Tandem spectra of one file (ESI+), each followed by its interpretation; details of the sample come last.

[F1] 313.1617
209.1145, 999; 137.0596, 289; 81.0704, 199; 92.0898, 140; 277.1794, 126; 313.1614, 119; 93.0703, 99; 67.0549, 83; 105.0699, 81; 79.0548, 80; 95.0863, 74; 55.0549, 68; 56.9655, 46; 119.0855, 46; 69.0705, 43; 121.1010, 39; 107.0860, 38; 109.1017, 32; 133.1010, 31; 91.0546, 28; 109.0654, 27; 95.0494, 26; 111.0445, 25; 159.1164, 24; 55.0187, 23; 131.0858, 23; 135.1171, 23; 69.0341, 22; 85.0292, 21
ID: Best ion formula, uncertain: C14H26NaO6+. Energy setting: 27.5.
Annotated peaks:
313.1614: C14H26NaO6+ (precursor)
209.1145: C10H18NaO3+ loss of C4H8O3
137.0596: C8H9O2+ loss of C6H17NaO4
119.0855: C9H11+ loss of C5H15NaO6
105.0699: C8H9+
95.0863: C7H11+
93.0703: C7H9+
81.0704: C6H9+
79.0548: C6H7+
69.0705: C5H9+
67.0549: C5H7+
55.0549: C4H7+

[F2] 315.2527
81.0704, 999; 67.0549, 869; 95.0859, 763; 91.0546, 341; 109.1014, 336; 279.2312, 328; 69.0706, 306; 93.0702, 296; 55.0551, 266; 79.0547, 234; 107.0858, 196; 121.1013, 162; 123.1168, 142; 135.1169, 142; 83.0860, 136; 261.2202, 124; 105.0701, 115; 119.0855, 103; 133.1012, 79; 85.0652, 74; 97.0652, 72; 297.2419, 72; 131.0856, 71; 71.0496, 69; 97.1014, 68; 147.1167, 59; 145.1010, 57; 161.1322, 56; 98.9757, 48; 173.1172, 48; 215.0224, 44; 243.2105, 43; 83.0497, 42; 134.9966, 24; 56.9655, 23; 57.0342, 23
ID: Tentatively the lipid FA 18:1;O2 (C18H34O4, [M+H]+). Energy setting: 27.5.
Annotated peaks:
297.2419: C18H33O3+ loss of H2O
279.2312: C18H31O2+ loss of 2 H2O
243.2105: C18H27+ loss of H8O4
173.1172: C9H17O3+ loss of C9H18O
161.1322: C12H17+ loss of C6H18O4
147.1167: C11H15+ loss of C7H20O4
145.1010: C11H13+ loss of C7H22O4
135.1169: C10H15+ loss of C8H20O4
133.1012: C10H13+ loss of C8H22O4
131.0856: C10H11+ loss of C8H24O4
123.1168: C9H15+ loss of C9H20O4
121.1013: C9H13+ loss of C9H22O4
119.0855: C9H11+ loss of C9H24O4
109.1014: C8H13+
107.0858: C8H11+
105.0701: C8H9+
97.1014: C7H13+
97.0652: C6H9O+
95.0859: C7H11+
93.0702: C7H9+
91.0546: C7H7+
85.0652: C5H9O+
83.0860: C6H11+
83.0497: C5H7O+
81.0704: C6H9+
79.0547: C6H7+
71.0496: C4H7O+
69.0706: C5H9+
67.0549: C5H7+
55.0551: C4H7+

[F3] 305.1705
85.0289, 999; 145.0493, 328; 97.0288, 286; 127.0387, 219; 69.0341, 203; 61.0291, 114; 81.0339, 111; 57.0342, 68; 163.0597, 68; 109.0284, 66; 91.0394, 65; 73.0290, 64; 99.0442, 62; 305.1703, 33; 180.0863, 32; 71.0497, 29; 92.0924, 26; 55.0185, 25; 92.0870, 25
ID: Best ion formula, uncertain: C13H25N2O6+. Energy setting: 27.5.
Annotated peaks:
305.1703: C13H25N2O6+ (precursor)
163.0597: C6H11O5+ loss of C7H14N2O
145.0493: C6H9O4+ loss of C7H16N2O2
127.0387: C6H7O3+ loss of C7H18N2O3
109.0284: C6H5O2+ loss of C7H20N2O4
99.0442: C5H7O2+
97.0288: C5H5O2+
91.0394: C3H7O3+
85.0289: C4H5O2+
81.0339: C5H5O+
73.0290: C3H5O2+
69.0341: C4H5O+
61.0291: C2H5O2+
57.0342: C3H5O+

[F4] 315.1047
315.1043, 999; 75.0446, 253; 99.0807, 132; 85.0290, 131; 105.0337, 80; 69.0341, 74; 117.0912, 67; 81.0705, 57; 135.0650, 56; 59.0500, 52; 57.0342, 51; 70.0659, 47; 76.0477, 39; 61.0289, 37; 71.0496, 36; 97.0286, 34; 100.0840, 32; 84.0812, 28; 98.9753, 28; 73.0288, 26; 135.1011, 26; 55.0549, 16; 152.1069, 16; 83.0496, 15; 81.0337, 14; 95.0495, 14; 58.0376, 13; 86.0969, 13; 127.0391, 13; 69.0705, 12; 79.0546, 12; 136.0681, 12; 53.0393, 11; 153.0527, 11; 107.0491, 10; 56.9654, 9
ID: By mass alone: 152.1069 C9H14NO+, 127.0391 C6H7O3+, 117.0912 C6H13O2+, 99.0807 C6H11O+, 97.0286 C5H5O2+, 95.0495 C6H7O+, 86.0969 C5H12N+, 85.0290 C4H5O2+, 84.0812 C5H10N+, 83.0496 C5H7O+, 81.0705 C6H9+, 81.0337 C5H5O+, 75.0446 C3H7O2+, 73.0288 C3H5O2+, 71.0496 C4H7O+, 69.0341 C4H5O+, 61.0289 C2H5O2+, 55.0549 C4H7+. Energy setting: 27.5.

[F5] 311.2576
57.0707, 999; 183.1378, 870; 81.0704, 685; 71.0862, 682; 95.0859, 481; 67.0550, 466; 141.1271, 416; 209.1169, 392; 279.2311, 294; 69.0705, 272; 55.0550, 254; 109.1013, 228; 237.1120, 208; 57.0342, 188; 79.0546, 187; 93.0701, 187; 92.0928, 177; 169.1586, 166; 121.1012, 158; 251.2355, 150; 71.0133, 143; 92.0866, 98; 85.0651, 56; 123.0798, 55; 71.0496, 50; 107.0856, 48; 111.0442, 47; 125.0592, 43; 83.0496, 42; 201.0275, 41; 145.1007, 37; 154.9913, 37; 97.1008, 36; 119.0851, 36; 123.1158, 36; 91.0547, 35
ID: Neutral losses: CH4O to 279.2311. By mass alone: 169.1586 C11H21O+, 121.1012 C9H13+, 109.1013 C8H13+, 95.0859 C7H11+, 93.0701 C7H9+, 85.0651 C5H9O+, 81.0704 C6H9+, 79.0546 C6H7+, 71.0862 C5H11+, 71.0133 C3H3O2+, 69.0705 C5H9+, 57.0342 C3H5O+. Energy setting: 27.5.

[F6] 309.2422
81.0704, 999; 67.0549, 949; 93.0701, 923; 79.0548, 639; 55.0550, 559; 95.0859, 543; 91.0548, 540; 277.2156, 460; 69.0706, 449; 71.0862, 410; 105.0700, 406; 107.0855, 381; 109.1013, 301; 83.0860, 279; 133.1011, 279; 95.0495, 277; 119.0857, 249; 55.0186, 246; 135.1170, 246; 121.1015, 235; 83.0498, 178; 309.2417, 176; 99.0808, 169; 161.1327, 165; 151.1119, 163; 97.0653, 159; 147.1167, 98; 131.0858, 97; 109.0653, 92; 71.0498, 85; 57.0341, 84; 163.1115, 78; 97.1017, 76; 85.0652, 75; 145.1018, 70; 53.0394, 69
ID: Tentatively the lipid FA 18:3;O methyl ester (C19H32O3, [M+H]+). Energy setting: 27.5.
Annotated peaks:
309.2417: C19H33O3+ (precursor)
277.2156: C18H29O2+ loss of CH4O
163.1115: C11H15O+ loss of C8H18O2
161.1327: C12H17+ loss of C7H16O3
151.1119: C10H15O+ loss of C9H18O2
147.1167: C11H15+ loss of C8H18O3
145.1018: C11H13+ loss of C8H20O3
135.1170: C10H15+ loss of C9H18O3
133.1011: C10H13+ loss of C9H20O3
131.0858: C10H11+ loss of C9H22O3
121.1015: C9H13+ loss of C10H20O3
119.0857: C9H11+ loss of C10H22O3
109.1013: C8H13+
109.0653: C7H9O+
107.0855: C8H11+
105.0700: C8H9+
99.0808: C6H11O+
97.1017: C7H13+
97.0653: C6H9O+
95.0859: C7H11+
95.0495: C6H7O+
93.0701: C7H9+
91.0548: C7H7+
85.0652: C5H9O+
83.0860: C6H11+
83.0498: C5H7O+
81.0704: C6H9+
79.0548: C6H7+
71.0862: C5H11+
71.0498: C4H7O+
69.0706: C5H9+
67.0549: C5H7+
57.0341: C3H5O+
55.0550: C4H7+
55.0186: C3H3O+
53.0394: C4H5+

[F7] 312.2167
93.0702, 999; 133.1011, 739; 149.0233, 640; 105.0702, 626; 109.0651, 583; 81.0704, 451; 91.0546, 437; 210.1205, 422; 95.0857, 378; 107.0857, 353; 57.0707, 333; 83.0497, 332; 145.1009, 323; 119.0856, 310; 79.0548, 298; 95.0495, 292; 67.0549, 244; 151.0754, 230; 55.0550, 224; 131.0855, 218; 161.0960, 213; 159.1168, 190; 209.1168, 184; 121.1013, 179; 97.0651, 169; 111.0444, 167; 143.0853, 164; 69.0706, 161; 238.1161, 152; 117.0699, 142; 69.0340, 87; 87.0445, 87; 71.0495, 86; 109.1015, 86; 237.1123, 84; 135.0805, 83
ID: Ion C17H30NO4+, likely [M+NH4]+ of C17H26O4; structure open. Energy setting: 27.5.
Annotated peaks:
209.1168: C12H17O3+ loss of C5H13NO
161.0960: C11H13O+ loss of C6H17NO3
159.1168: C12H15+ loss of C5H15NO4
151.0754: C9H11O2+ loss of C8H19NO2
149.0233: C8H5O3+ loss of C9H25NO
145.1009: C11H13+ loss of C6H17NO4
143.0853: C11H11+ loss of C6H19NO4
135.0805: C9H11O+ loss of C8H19NO3
133.1011: C10H13+ loss of C7H17NO4
131.0855: C10H11+ loss of C7H19NO4
121.1013: C9H13+ loss of C8H17NO4
119.0856: C9H11+ loss of C8H19NO4
117.0699: C9H9+ loss of C8H21NO4
111.0444: C6H7O2+
109.1015: C8H13+
109.0651: C7H9O+
107.0857: C8H11+
105.0702: C8H9+
97.0651: C6H9O+
95.0857: C7H11+
95.0495: C6H7O+
93.0702: C7H9+
91.0546: C7H7+
87.0445: C4H7O2+
83.0497: C5H7O+
81.0704: C6H9+
79.0548: C6H7+
71.0495: C4H7O+
69.0706: C5H9+
69.0340: C4H5O+
67.0549: C5H7+
57.0707: C4H9+
55.0550: C4H7+

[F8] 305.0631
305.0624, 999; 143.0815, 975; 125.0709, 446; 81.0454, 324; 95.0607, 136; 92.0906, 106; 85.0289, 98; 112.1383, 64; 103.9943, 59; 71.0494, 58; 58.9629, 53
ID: By mass alone: 143.0815 C6H11N2O2+, 125.0709 C6H9N2O+, 95.0607 C5H7N2+, 85.0289 C4H5O2+, 81.0454 C4H5N2+, 71.0494 C4H7O+. Energy setting: 27.5.

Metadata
Organism listed for the study: Prunus persica
Acquired on: Q Exactive
Title: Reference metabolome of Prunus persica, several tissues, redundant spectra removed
